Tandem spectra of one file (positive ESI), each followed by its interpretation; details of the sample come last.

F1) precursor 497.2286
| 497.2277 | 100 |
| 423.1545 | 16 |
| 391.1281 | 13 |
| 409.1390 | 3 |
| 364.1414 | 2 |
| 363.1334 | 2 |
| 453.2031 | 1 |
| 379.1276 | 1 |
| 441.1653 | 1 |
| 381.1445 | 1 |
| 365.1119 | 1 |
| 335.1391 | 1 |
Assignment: Best ion formula, uncertain: C27H33N2O7+. It comes off at 6.4 min.
Peak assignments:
  m/z 335.1391 C20H19N2O3+ (loss of C7H14O4)
  m/z 363.1334 C21H19N2O4+ (loss of C6H14O3)
  m/z 365.1119 C20H17N2O5+ (loss of C7H16O2)
  m/z 379.1276 C21H19N2O5+ (loss of C6H14O2)
  m/z 381.1445 C21H21N2O5+ (loss of C6H12O2)
  m/z 409.1390 C22H21N2O6+ (loss of C5H12O)
  m/z 423.1545 C23H23N2O6+ (loss of C4H10O)
  m/z 441.1653 C23H25N2O7+ (loss of C4H8)
  m/z 453.2031 C25H29N2O6+ (loss of C2H4O)
  m/z 497.2277 precursor

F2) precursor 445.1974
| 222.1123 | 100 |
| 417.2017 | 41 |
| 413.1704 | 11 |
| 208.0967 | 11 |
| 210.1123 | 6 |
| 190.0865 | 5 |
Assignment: C23H29N2O7+; most likely C23H28N2O7 as [M+H]+. No structure assigned. Class: Carboxylic acids and derivatives. It comes off at 6.4 min.
Peak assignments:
  m/z 190.0865 C11H12NO2+
  m/z 208.0967 C11H14NO3+
  m/z 210.1123 C11H16NO3+
  m/z 222.1123 C12H16NO3+
  m/z 413.1704 C22H25N2O6+ (loss of CH4O)
  m/z 417.2017 C22H29N2O6+ (loss of CO)
Candidates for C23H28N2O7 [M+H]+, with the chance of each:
  COC(=O)C1=COC(C)C2CN3CCC(=O)c4cc(OC)c(OC)cc4NC(=O)C3CC12, p=49%
  COC(=O)C1=COC(C)C2CN3CCC4(OC3CC12)C(=O)Nc1cc(OC)c(OC)cc14, p=6%
  something else, p=45%

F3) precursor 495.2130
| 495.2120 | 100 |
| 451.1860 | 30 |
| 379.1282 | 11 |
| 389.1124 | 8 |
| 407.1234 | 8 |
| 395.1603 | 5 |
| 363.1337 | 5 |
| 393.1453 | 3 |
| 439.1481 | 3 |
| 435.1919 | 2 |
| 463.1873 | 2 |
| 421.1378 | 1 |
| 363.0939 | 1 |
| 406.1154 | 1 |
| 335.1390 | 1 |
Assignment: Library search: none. Tentative formulas, best first: C27H31N2O7+ 0.30. It comes off at 6.3 min.

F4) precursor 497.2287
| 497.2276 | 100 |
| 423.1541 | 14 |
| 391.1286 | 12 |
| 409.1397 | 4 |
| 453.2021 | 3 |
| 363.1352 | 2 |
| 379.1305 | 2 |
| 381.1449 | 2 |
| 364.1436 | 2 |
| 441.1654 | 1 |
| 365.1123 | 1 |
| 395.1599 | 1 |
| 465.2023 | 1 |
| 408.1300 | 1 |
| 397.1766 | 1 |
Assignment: Best ion formula, uncertain: C27H33N2O7+. It comes off at 6.4 min.
Peak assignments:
  m/z 363.1352 C21H19N2O4+ (loss of C6H14O3)
  m/z 364.1436 C21H20N2O4+•
  m/z 365.1123 C20H17N2O5+ (loss of C7H16O2)
  m/z 379.1305 C21H19N2O5+ (loss of C6H14O2)
  m/z 381.1449 C21H21N2O5+ (loss of C6H12O2)
  m/z 395.1599 C22H23N2O5+ (loss of C5H10O2)
  m/z 397.1766 C22H25N2O5+ (loss of C5H8O2)
  m/z 409.1397 C22H21N2O6+ (loss of C5H12O)
  m/z 423.1541 C23H23N2O6+ (loss of C4H10O)
  m/z 441.1654 C23H25N2O7+ (loss of C4H8)
  m/z 453.2021 C25H29N2O6+ (loss of C2H4O)
  m/z 465.2023 C26H29N2O6+ (loss of CH4O)
  m/z 497.2276 precursor

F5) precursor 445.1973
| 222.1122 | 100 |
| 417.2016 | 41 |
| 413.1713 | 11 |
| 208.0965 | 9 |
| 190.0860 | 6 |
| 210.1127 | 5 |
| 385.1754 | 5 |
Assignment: C23H29N2O7+; most likely C23H28N2O7 as [M+H]+. No structure assigned. Class: Carboxylic acids and derivatives. It comes off at 6.4 min.
Peak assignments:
  m/z 190.0860 C11H12NO2+
  m/z 208.0965 C11H14NO3+
  m/z 210.1127 C11H16NO3+
  m/z 222.1122 C12H16NO3+
  m/z 385.1754 C21H25N2O5+ (loss of C2H4O2)
  m/z 413.1713 C22H25N2O6+ (loss of CH4O)
  m/z 417.2016 C22H29N2O6+ (loss of CO)
Candidates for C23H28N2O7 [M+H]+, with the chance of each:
  COC(=O)C1=COC(C)C2CN3CCC(=O)c4cc(OC)c(OC)cc4NC(=O)C3CC12, p=49%
  COC(=O)C1=COC(C)C2CN3CCC4(OC3CC12)C(=O)Nc1cc(OC)c(OC)cc14, p=6%
  something else, p=45%

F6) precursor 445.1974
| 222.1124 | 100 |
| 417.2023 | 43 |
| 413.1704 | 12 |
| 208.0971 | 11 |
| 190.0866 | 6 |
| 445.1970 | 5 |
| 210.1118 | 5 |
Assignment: C23H29N2O7+; most likely C23H28N2O7 as [M+H]+. No structure assigned. Class: Carboxylic acids and derivatives. It comes off at 6.4 min.
Peak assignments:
  m/z 190.0866 C11H12NO2+
  m/z 208.0971 C11H14NO3+
  m/z 210.1118 C11H16NO3+
  m/z 222.1124 C12H16NO3+
  m/z 413.1704 C22H25N2O6+ (loss of CH4O)
  m/z 417.2023 C22H29N2O6+ (loss of CO)
  m/z 445.1970 precursor
Candidates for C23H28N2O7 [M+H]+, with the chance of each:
  COC(=O)C1=COC(C)C2CN3CCC(=O)c4cc(OC)c(OC)cc4NC(=O)C3CC12, p=49%
  COC(=O)C1=COC(C)C2CN3CCC4(OC3CC12)C(=O)Nc1cc(OC)c(OC)cc14, p=6%
  something else, p=45%

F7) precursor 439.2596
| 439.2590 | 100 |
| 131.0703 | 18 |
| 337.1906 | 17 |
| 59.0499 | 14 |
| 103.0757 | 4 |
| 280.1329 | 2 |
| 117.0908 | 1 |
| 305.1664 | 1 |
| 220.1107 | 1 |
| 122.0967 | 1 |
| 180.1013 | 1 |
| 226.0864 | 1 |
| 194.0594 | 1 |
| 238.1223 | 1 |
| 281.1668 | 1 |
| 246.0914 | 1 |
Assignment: C26H35N2O4+; most likely C26H34N2O4 as [M+H]+. No structure assigned. It comes off at 6.3 min.
Peak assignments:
  m/z 59.0499 C3H7O+
  m/z 103.0757 C5H11O2+
  m/z 117.0908 C6H13O2+
  m/z 122.0967 C8H12N+
  m/z 131.0703 C6H11O3+
  m/z 180.1013 C10H14NO2+
  m/z 194.0594 C13H8NO+
  m/z 226.0864 C14H12NO2+
  m/z 238.1223 C16H16NO+
  m/z 280.1329 C18H18NO2+ (loss of C8H17NO2)
  m/z 305.1664 C20H21N2O+ (loss of C6H14O3)
  m/z 337.1906 C21H25N2O2+ (loss of C5H10O2)
  m/z 439.2590 precursor

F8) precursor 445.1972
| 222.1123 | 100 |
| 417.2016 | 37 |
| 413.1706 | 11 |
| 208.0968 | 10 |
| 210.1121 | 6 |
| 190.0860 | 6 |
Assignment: C23H29N2O7+; most likely C23H28N2O7 as [M+H]+. No structure assigned. Class: Carboxylic acids and derivatives. It comes off at 6.4 min.
Peak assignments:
  m/z 190.0860 C11H12NO2+
  m/z 208.0968 C11H14NO3+
  m/z 210.1121 C11H16NO3+
  m/z 222.1123 C12H16NO3+
  m/z 413.1706 C22H25N2O6+ (loss of CH4O)
  m/z 417.2016 C22H29N2O6+ (loss of CO)
Candidates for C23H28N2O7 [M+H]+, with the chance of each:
  COC(=O)C1=COC(C)C2CN3CCC(=O)c4cc(OC)c(OC)cc4NC(=O)C3CC12, p=49%
  COC(=O)C1=COC(C)C2CN3CCC4(OC3CC12)C(=O)Nc1cc(OC)c(OC)cc14, p=6%
  something else, p=45%

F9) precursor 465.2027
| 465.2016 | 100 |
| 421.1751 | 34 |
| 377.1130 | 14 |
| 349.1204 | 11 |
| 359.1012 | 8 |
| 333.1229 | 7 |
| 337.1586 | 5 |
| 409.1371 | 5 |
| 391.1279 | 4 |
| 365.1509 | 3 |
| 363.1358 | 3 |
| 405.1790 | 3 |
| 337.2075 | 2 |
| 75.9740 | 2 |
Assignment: Best ion formula, uncertain: C26H29N2O6+. This scan alone may not settle the call. It comes off at 6.4 min.
Peak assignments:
  m/z 333.1229 C20H17N2O3+ (loss of C6H12O3)
  m/z 337.1586 C25H21O+ (loss of CH8N2O5)
  m/z 349.1204 C20H17N2O4+ (loss of C6H12O2)
  m/z 363.1358 C21H19N2O4+ (loss of C5H10O2)
  m/z 365.1509 C21H21N2O4+ (loss of C5H8O2)
  m/z 377.1130 C21H17N2O5+ (loss of C5H12O)
  m/z 391.1279 C22H19N2O5+ (loss of C4H10O)
  m/z 421.1751 C24H25N2O5+ (loss of C2H4O)
  m/z 465.2016 precursor

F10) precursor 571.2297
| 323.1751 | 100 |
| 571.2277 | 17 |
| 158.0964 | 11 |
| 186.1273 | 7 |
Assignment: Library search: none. Tentative formulas, best first: C29H35N2O10+ 0.09. Low-mass fragments fit 158.0964 C11H12N+. It comes off at 6.4 min.

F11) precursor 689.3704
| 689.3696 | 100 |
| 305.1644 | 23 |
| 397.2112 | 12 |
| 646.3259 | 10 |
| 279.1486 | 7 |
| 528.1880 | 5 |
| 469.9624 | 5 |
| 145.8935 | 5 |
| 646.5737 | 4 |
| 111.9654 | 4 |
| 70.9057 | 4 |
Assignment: Best ion formula, uncertain: C42H49N4O5+. It comes off at 6.4 min.
Peak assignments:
  m/z 279.1486 C18H19N2O+
  m/z 305.1644 C20H21N2O+
  m/z 397.2112 C23H29N2O4+
  m/z 646.3259 C40H44N3O5+ (loss of C2H5N)
  m/z 689.3696 precursor
Candidates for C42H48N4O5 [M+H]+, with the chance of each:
  CC=C1CN(C)C2Cc3c([nH]c4ccccc34)C(c3ccc4[nH]c5c(c4c3)CCN3CC4CC5(C(=O)OC)C3C(CC)C4=O)CC1C2C(=O)OC, p=20%
  CC=C1CN(C)C2Cc3c([nH]c4ccccc34)C(c3ccc4c5c([nH]c4c3)C3(C(=O)OC)CC4CC(CC)C3N(CC5)C4=O)CC1C2C(=O)OC, p=3%
  something else, p=77%

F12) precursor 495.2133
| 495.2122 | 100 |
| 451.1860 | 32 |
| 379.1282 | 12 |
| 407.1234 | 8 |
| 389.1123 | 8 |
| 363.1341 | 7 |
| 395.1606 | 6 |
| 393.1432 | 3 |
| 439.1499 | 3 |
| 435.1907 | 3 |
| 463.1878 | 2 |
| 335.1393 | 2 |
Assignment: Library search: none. Tentative formulas, best first: C27H31N2O7+ 0.36. It comes off at 6.3 min.

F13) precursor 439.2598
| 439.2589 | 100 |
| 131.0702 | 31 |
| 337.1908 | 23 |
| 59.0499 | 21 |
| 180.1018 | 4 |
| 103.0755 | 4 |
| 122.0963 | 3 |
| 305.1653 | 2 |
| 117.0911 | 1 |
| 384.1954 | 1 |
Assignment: C26H35N2O4+; most likely C26H34N2O4 as [M+H]+. No structure assigned. It comes off at 6.3 min.
Peak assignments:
  m/z 59.0499 C3H7O+
  m/z 103.0755 C5H11O2+
  m/z 117.0911 C6H13O2+
  m/z 122.0963 C8H12N+
  m/z 131.0702 C6H11O3+
  m/z 180.1018 C10H14NO2+
  m/z 305.1653 C20H21N2O+ (loss of C6H14O3)
  m/z 337.1908 C21H25N2O2+ (loss of C5H10O2)
  m/z 439.2589 precursor

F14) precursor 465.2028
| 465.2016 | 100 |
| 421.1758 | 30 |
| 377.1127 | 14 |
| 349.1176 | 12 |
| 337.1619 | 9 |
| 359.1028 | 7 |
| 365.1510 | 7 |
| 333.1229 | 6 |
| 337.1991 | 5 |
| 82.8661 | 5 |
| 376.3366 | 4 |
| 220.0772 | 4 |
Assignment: Best ion formula, uncertain: C26H29N2O6+. This scan alone may not settle the call. It comes off at 6.5 min.
Peak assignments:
  m/z 333.1229 C20H17N2O3+ (loss of C6H12O3)
  m/z 349.1176 C20H17N2O4+ (loss of C6H12O2)
  m/z 365.1510 C21H21N2O4+ (loss of C5H8O2)
  m/z 377.1127 C21H17N2O5+ (loss of C5H12O)
  m/z 421.1758 C24H25N2O5+ (loss of C2H4O)
  m/z 465.2016 precursor

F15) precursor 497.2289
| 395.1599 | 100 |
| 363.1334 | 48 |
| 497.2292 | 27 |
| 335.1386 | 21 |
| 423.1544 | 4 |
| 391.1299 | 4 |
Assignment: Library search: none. Tentative formulas, best first: C27H33N2O7+ 0.55. Top candidate: [M+H]+ of C27H32N2O7. Assuming C27H33N2O7+: fragments: 423.1544 C23H23N2O6+, 395.1599 C22H23N2O5+, 363.1334 C21H19N2O4+, 335.1386 C20H19N2O3+. It comes off at 6.6 min.

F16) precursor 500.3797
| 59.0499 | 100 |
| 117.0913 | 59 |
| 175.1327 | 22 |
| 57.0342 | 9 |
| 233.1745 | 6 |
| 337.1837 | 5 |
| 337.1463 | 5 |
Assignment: [M+NH4]+ of C24H50O9, probably PPG (8), CC(O)COC(C)COC(C)COC(C)COC(C)COC(C)COC(C)COC(C)CO. Class: Organooxygen compounds. It comes off at 6.6 min.
Peak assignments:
  m/z 57.0342 C3H5O+
  m/z 59.0499 C3H7O+
  m/z 117.0913 C6H13O2+
  m/z 175.1327 C9H19O3+
  m/z 233.1745 C12H25O4+
Candidates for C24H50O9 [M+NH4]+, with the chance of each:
  PPG (8), CC(O)COC(C)COC(C)COC(C)COC(C)COC(C)COC(C)COC(C)CO, p=72%
  CC(O)COC(C)COC(C)COC(C)COCC(C)OCC(C)OCC(C)OCC(C)O, p=6%
  something else, p=22%

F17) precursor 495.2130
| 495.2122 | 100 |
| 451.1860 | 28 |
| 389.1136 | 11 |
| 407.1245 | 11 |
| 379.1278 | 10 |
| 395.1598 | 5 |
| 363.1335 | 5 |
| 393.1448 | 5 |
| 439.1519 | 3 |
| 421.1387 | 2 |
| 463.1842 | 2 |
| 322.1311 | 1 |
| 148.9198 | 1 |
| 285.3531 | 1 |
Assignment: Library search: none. Tentative formulas, best first: C27H31N2O7+ 0.39. Losses from the precursor: C4H8 to 439.1519. It comes off at 6.3 min.

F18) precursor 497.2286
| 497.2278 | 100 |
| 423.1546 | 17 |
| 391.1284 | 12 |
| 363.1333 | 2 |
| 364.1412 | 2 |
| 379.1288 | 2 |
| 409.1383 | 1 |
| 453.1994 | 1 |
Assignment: Best ion formula, uncertain: C27H33N2O7+. It comes off at 6.3 min.
Peak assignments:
  m/z 363.1333 C21H19N2O4+ (loss of C6H14O3)
  m/z 364.1412 C18H22NO7+ (loss of C9H11N)
  m/z 379.1288 C21H19N2O5+ (loss of C6H14O2)
  m/z 409.1383 C22H21N2O6+ (loss of C5H12O)
  m/z 423.1546 C23H23N2O6+ (loss of C4H10O)
  m/z 497.2278 precursor

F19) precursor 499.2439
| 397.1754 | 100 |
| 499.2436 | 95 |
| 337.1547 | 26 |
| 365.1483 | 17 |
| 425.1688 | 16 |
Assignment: C27H35N2O7+; most likely C27H34N2O7 as [M+H]+. No structure assigned. It comes off at 6.3 min.
Peak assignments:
  m/z 337.1547 C20H21N2O3+ (loss of C7H14O4)
  m/z 365.1483 C21H21N2O4+ (loss of C6H14O3)
  m/z 397.1754 C22H25N2O5+ (loss of C5H10O2)
  m/z 499.2436 precursor

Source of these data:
Sample origin: Ochrosia elliptica
MS platform: Orbitrap Fusion
Material: leaf
Setting: botanical garden, adult live plants
Study: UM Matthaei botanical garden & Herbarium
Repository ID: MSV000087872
